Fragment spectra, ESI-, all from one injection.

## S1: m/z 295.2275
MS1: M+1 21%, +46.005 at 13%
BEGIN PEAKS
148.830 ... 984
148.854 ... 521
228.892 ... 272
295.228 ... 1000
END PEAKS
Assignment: Ion formula probably C18H31O3-. This ion alone may not settle the call. Much of the strong signal is not assigned to this ion. Retention 14.3 min. CE 30.

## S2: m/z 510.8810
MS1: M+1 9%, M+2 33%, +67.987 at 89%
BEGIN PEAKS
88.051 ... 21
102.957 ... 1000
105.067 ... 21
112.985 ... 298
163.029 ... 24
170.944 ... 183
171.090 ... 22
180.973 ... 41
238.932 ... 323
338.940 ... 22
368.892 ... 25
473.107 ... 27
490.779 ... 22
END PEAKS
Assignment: Reads as inorganic or metal-containing ion. Retention 14.3 min. CE 30.

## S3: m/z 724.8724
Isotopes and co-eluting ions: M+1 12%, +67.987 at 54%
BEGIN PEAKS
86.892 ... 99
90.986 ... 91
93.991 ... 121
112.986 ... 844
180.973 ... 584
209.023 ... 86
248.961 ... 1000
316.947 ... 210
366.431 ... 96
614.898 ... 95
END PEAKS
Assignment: Likely salt cluster ion: C11H7O18F6Na8-. Retention 14.3 min. CE 30.

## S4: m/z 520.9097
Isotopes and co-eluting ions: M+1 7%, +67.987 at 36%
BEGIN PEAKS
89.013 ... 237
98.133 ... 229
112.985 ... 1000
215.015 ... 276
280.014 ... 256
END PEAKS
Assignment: Reads as inorganic or metal-containing ion. A better scan would help confirm this. Retention 14.3 min. CE 30.

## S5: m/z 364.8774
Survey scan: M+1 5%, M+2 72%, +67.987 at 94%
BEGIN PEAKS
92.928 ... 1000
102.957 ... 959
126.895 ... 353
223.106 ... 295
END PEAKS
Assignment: Reads as inorganic or metal-containing ion. Retention 14.3 min. CE 30.

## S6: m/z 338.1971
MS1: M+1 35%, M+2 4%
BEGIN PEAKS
95.917 ... 204
98.086 ... 215
221.154 ... 916 "C14H21O2-"
235.122 ... 1000 "C13H17NO3-•"
END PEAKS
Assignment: Ion formula probably C18H28NO5-. A better scan would help confirm this. Retention 14.3 min. CE 30.

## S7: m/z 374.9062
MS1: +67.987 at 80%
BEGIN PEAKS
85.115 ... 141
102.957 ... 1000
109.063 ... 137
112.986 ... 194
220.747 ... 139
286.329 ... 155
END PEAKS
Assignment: Reads as inorganic or metal-containing ion. Retention 14.3 min. CE 30.

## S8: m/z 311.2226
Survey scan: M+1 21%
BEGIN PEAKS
75.963 ... 319
146.961 ... 514
149.097 ... 526 "C10H13O-"
171.103 ... 411 "C9H15O3-"
174.956 ... 775
197.078 ... 301
293.213 ... 1000 "C18H29O3- (loss of H2O)"
311.223 ... 963 "C18H31O4- precursor"
END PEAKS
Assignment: The ion is C18H31O4-. A better scan would help confirm this. Retention 14.3 min. CE 30.

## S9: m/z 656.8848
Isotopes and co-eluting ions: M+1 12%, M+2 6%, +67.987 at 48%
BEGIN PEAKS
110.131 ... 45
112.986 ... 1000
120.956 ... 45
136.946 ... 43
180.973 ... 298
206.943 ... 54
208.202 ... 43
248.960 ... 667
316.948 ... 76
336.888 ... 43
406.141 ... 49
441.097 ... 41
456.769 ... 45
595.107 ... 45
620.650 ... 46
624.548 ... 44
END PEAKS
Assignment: Reads as inorganic or metal-containing ion. Retention 14.3 min. CE 30.

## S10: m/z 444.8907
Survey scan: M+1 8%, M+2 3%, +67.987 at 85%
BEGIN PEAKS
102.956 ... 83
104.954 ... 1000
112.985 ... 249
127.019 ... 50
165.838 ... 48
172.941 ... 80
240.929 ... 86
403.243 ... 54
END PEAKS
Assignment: Reads as inorganic or metal-containing ion. Retention 14.3 min. CE 30.

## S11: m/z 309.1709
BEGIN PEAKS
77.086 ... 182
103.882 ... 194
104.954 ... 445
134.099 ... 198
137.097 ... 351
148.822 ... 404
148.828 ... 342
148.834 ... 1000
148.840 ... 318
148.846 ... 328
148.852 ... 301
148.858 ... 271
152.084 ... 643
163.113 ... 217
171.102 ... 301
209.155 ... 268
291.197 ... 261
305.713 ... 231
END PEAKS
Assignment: Ion formula probably C17H25O5-. The call may need more than this one scan. Much of the strong signal is not assigned to this ion. The spectrum may be mixed. Retention 14.4 min. CE 30.

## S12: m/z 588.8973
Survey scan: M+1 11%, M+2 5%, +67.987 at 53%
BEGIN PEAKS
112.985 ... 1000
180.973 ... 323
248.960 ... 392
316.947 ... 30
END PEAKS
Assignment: Reads as inorganic or metal-containing ion. Retention 14.3 min. CE 30.

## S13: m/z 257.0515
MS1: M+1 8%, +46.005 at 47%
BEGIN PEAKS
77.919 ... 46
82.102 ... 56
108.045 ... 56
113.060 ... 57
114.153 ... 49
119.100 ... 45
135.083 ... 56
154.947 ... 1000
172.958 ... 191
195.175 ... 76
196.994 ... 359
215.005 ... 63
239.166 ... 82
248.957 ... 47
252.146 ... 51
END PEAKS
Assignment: Reads as inorganic or metal-containing ion. A better scan would help confirm this. Retention 14.3 min. CE 30.

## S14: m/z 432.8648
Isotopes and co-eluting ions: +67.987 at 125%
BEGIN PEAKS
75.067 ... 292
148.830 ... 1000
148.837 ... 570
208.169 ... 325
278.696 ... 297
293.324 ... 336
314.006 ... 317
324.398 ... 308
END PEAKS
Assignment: Reads as inorganic or metal-containing ion. A better scan would help confirm this. Retention 14.3 min. CE 30.

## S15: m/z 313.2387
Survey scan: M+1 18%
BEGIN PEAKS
75.008 ... 349 "C2H3O3-"
129.092 ... 321 "C7H13O2-"
183.139 ... 305 "C11H19O2-"
201.113 ... 519 "C10H17O4-"
255.233 ... 411 "C16H31O2- (loss of C2H2O2)"
281.921 ... 210
295.227 ... 296 "C18H31O3- (loss of H2O)"
313.239 ... 1000 "C18H33O4- precursor"
END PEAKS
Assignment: Probably FA 18:1;O2, C18H34O4, as [M-H]-. Retention 14.3 min. CE 30.

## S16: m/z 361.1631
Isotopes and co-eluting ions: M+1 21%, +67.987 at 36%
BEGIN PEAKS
192.841 ... 98
220.147 ... 181 "C14H20O2-•"
221.155 ... 763 "C14H21O2-"
236.105 ... 1000 "C13H16O4-•"
END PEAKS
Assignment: [M-H+HCOONa]- of C17H26O4; best candidate, uncertain: CC(C)(C)C1=CC(O)(CCC(=O)O)C=C(C(C)(C)C)C1=O. This ion alone may not settle the call. Retention 14.3 min. CE 30.

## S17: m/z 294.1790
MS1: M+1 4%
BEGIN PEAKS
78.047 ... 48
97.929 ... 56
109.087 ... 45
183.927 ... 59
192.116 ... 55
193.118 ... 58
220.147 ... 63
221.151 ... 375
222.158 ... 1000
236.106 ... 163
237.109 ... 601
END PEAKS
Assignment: The ion is C17H25O4-. What was isolated is the M+1 isotope of that ion. Retention 14.3 min. CE 30.

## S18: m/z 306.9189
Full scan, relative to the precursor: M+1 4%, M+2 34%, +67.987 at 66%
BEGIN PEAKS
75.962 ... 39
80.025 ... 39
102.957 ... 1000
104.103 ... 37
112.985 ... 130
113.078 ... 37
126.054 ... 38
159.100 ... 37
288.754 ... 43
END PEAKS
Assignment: Reads as inorganic or metal-containing ion. Retention 14.3 min. CE 30.

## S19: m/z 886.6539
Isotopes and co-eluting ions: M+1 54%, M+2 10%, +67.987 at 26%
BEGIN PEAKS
167.058 ... 96
218.964 ... 89
279.233 ... 1000 "C18H31O2-"
339.327 ... 516 "C22H43O2-"
371.875 ... 81
384.405 ... 80
584.582 ... 93
END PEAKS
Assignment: Probably PC 40:2, C48H92NO8P, as [M+HCOO]-. Retention 14.3 min. CE 30.

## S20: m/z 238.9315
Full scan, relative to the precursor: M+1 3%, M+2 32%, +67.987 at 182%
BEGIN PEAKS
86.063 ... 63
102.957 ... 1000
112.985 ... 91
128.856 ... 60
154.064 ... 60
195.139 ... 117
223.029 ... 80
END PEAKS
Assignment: Reads as inorganic or metal-containing ion. A better scan would help confirm this. Retention 14.3 min. CE 30.

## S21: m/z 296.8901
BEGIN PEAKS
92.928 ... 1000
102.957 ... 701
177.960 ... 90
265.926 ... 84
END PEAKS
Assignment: Likely salt cluster ion: C3H3O6Cl2Na4-. A better scan would help confirm this. The spectrum may be mixed. Retention 14.3 min. CE 30.

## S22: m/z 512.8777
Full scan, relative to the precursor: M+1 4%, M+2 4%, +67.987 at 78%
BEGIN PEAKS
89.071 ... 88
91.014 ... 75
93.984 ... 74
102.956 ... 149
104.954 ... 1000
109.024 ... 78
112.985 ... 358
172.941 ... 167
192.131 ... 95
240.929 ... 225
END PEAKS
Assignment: Reads as inorganic or metal-containing ion. Retention 14.3 min. CE 30.

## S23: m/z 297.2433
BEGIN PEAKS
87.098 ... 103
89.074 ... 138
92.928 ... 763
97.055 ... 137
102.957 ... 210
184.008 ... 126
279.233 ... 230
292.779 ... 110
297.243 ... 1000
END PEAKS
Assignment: Reads as inorganic or metal-containing ion. The spectrum may be mixed. Retention 14.3 min. CE 30.

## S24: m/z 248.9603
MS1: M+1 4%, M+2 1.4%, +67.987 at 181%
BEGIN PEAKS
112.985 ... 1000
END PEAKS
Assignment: Reads as inorganic or metal-containing ion. Retention 14.3 min. CE 30.

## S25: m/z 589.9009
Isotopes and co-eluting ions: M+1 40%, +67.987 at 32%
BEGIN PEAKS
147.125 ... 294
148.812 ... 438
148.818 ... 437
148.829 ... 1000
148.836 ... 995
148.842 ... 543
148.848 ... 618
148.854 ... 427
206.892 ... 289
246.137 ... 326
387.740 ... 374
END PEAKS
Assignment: Reads as inorganic or metal-containing ion. Retention 14.3 min. CE 30.

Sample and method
Organism: Helicoverpa armigera
Acquired on: Thermo Fusion Tribrid Orbitrap
Preparation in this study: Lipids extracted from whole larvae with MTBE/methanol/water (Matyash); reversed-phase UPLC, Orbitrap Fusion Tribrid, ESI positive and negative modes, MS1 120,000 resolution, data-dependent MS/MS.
Medium: artificial diet
Time: mid response (12-24 h)
Method: negative mode
Treatment: artificial diet (control)
Material: whole larvae
Title: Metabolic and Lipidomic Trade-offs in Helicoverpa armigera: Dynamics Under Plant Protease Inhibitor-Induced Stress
